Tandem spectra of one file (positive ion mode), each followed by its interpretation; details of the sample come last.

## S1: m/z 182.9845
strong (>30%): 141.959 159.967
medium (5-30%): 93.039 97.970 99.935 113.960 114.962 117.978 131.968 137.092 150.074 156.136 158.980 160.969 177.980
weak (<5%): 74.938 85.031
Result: Reads as inorganic or metal-containing ion. Retention 1.5 min.

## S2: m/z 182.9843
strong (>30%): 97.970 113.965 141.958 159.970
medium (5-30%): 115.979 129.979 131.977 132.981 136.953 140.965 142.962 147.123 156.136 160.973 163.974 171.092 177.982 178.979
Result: Reads as inorganic or metal-containing ion. Retention 1.5 min.

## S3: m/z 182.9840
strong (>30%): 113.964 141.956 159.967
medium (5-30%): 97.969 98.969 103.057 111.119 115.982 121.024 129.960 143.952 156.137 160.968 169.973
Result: Reads as inorganic or metal-containing ion. Retention 1.5 min.

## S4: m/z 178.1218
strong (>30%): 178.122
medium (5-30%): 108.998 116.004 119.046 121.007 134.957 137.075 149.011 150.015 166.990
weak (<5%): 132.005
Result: The ion is C11H16NO+. This scan alone may not settle the call. Retention 1.5 min.

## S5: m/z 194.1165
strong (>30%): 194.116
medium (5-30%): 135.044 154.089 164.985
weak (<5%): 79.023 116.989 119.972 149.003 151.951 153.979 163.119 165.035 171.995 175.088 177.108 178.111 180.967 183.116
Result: Ion formula probably C11H16NO2+. This scan alone may not settle the call. Retention 1.5 min.

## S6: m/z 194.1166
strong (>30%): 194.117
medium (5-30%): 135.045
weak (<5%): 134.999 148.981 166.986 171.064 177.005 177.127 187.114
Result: The ion is C11H16NO2+. This scan alone may not settle the call. Retention 1.6 min.

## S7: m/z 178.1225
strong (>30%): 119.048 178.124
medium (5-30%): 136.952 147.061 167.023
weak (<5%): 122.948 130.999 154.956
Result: The ion is C11H16NO+. This scan alone may not settle the call. Retention 1.6 min.

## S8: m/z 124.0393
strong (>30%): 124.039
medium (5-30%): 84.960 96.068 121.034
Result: The ion is C6H6NO2+. This scan alone may not settle the call. Retention 1.6 min.

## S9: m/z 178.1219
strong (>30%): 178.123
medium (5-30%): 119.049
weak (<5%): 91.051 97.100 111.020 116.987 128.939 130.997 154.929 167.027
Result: Ion formula probably C11H16NO+. Retention 1.6 min.
Peak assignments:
- m/z 178.123 C11H16NO+ precursor
- m/z 119.049 C8H7O+ loss of C3H9N
- m/z 97.100 C7H13+ loss of C4H3NO

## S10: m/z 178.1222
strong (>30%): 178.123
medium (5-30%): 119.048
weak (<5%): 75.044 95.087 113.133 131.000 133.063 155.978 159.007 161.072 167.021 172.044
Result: The ion is C11H16NO+. This scan alone may not settle the call. Retention 1.7 min.

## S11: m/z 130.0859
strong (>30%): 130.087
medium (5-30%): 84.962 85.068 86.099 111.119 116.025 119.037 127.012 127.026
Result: Ion formula probably C6H12NO2+. Retention 1.7 min.

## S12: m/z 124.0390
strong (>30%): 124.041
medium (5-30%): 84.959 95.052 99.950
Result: Ion formula probably C6H6NO2+. This scan alone may not settle the call. Retention 1.8 min.

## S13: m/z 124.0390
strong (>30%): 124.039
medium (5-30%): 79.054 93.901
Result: Ion formula probably C6H6NO2+. This scan alone may not settle the call. Retention 1.8 min.

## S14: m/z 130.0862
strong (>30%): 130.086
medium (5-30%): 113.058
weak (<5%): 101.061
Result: The ion is C6H12NO2+. This scan alone may not settle the call. Retention 1.8 min.
Peak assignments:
- m/z 130.086 C6H12NO2+ precursor
- m/z 113.058 C6H9O2+ loss of NH3

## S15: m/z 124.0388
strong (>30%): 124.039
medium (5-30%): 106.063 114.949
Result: Ion formula probably C6H6NO2+. This scan alone may not settle the call. Retention 1.8 min.

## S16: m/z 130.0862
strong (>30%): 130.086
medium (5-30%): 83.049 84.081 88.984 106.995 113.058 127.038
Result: Ion C6H12NO2+, likely [M+H]+ of C6H11NO2; structure open. Retention 1.8 min.
Ranked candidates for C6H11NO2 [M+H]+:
- cycloleucine, NC1(C(=O)O)CCCC1 0.10
- 2-(aminomethyl)-3-methylbut-3-enoic acid, C=C(C)C(CN)C(=O)O 0.04
- Pipecolic acid, O=C(O)C1CCCCN1 0.03
- none of these 0.83
Peak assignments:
- m/z 130.086 C6H12NO2+ precursor
- m/z 113.058 C6H9O2+ loss of NH3
- m/z 84.081 C5H10N+ loss of CH2O2
- m/z 83.049 C5H7O+ loss of CH5NO

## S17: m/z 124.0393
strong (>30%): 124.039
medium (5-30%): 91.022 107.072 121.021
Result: Ion formula probably C6H6NO2+. This scan alone may not settle the call. Retention 1.8 min.

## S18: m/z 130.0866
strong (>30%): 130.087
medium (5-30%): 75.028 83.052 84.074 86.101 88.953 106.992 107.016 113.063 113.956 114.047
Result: The ion is C6H12NO2+. This scan alone may not settle the call. Retention 1.9 min.

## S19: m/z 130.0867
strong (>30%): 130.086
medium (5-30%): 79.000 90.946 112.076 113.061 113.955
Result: The ion is C6H12NO2+. Retention 1.9 min.

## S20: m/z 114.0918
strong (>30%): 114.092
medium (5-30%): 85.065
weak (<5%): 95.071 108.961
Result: Ion C6H12NO+, likely [M+H]+ of C6H11NO; structure open. Retention 1.9 min.
Peak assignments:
- m/z 114.092 C6H12NO+ precursor
- m/z 85.065 C5H9O+ loss of CH3N

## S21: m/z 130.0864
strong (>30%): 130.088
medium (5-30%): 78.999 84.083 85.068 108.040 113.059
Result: The ion is C6H12NO2+. Retention 2.0 min.

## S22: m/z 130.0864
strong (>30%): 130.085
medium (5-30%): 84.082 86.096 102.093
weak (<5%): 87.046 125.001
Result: Ion C6H12NO2+, likely [M+H]+ of C6H11NO2; structure open. Retention 2.0 min.

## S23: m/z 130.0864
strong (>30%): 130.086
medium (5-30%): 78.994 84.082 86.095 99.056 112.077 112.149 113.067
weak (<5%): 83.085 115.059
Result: The ion is C6H12NO2+. Retention 2.0 min.

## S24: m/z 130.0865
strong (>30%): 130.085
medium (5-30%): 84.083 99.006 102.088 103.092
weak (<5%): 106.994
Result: The ion is C6H12NO2+. Retention 2.1 min.

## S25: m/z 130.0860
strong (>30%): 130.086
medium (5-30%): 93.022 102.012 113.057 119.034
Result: Ion formula probably C6H12NO2+. Retention 2.1 min.

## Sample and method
Mass spectrometer: maXis
Run type: blank
Dataset: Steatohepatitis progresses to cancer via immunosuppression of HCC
Keywords: HCC, NAFLD, NASH
